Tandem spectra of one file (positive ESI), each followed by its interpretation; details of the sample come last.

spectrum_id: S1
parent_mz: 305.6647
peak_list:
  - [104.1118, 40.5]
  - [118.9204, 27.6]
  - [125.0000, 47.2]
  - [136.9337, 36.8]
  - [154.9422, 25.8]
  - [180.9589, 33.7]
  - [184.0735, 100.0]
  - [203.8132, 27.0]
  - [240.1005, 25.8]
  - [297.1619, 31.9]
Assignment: No confident formula. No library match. Retention 8.6 min.

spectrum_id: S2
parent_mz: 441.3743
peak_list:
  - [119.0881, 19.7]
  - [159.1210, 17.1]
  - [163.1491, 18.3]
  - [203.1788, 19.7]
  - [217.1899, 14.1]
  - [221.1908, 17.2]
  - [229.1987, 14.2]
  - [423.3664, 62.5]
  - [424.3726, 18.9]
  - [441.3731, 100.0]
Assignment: The ion is C30H49O2+. Retention 9.2 min.

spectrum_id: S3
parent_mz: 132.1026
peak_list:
  - [86.0968, 100.0, "C5H12N+ (CH2O2 lost)"]
  - [97.0113, 14.4]
  - [111.0202, 5.8]
  - [114.0523, 12.2]
  - [115.9648, 8.6]
  - [119.8343, 7.9]
  - [120.9763, 8.3]
  - [132.1012, 100.0, "precursor"]
Assignment: [M+H]+ of C6H13NO2; a weak lead is Leucine, CC(C)CC(N)C(=O)O or something close to it. Class: Carboxylic acids and derivatives. Retention 9.2 min.
Possible structures for C6H13NO2 [M+H]+ (probability): Leucine, CC(C)CC(N)C(=O)O: 51% | Isoleucine, CCC(C)C(N)C(=O)O: 7% | something else: 42%

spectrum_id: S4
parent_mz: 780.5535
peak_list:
  - [86.0982, 4.9]
  - [124.9991, 5.5]
  - [146.9818, 8.2]
  - [184.0742, 100.0, "C5H15NO4P+"]
  - [185.0839, 6.4]
  - [403.2805, 14.1]
  - [597.4849, 4.1]
  - [780.5553, 52.2, "precursor"]
Assignment: Ion C44H79NO8P+, likely [M+H]+ of C44H78NO8P; structure open. Class: Glycerophospholipids. Retention 9.9 min.

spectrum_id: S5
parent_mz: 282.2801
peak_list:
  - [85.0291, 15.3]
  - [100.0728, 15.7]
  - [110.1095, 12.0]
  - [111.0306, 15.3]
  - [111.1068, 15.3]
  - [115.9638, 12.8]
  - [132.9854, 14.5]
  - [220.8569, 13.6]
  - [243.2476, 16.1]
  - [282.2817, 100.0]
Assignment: Tentative composition C18H36NO+. Some main peaks are unassigned, so the spectrum may be mixed. Retention 10.1 min.

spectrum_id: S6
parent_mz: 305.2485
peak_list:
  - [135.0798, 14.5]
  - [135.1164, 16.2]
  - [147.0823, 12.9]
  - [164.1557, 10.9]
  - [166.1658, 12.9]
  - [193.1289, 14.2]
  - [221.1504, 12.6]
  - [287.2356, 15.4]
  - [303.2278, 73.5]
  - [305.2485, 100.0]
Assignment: Tentative composition C20H33O2+. Retention 10.2 min.

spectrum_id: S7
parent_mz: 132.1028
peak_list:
  - [86.0974, 87.8, "C5H12N+ (CH2O2 lost)"]
  - [98.0034, 8.1]
  - [104.9528, 6.8]
  - [106.0166, 8.1]
  - [109.0213, 8.3]
  - [111.0210, 12.9]
  - [115.0195, 8.1]
  - [115.9640, 12.4]
  - [116.9747, 7.1]
  - [132.1027, 100.0, "precursor"]
Assignment: [M+H]+ of C6H13NO2; a weak lead is Leucine, CC(C)CC(N)C(=O)O or something close to it. Class: Carboxylic acids and derivatives. Retention 10.4 min.
Possible structures for C6H13NO2 [M+H]+ (probability): Leucine, CC(C)CC(N)C(=O)O: 50% | Isoleucine, CCC(C)C(N)C(=O)O: 7% | something else: 43%

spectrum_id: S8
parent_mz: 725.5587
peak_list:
  - [86.0973, 6.7, "C5H12N+"]
  - [124.9995, 10.4]
  - [184.0758, 73.7, "C12H10NO+"]
  - [222.0277, 7.0]
  - [542.4890, 38.6]
  - [544.5032, 9.0]
  - [666.4870, 41.7, "C38H69NO6P+ (C3H9N lost)"]
  - [667.4826, 29.0, "C37H68N2O6P+ (C4H10 lost)"]
  - [722.5477, 9.6]
  - [725.5584, 100.0, "precursor"]
Assignment: Ion C41H78N2O6P+, likely [M+H]+ of C41H77N2O6P; structure open. Retention 10.6 min.

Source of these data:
Sample origin: Mus musculus
Acquired on: maXis
Sample: material: placenta; treatment: poly I:C, Streptococcus
Dataset: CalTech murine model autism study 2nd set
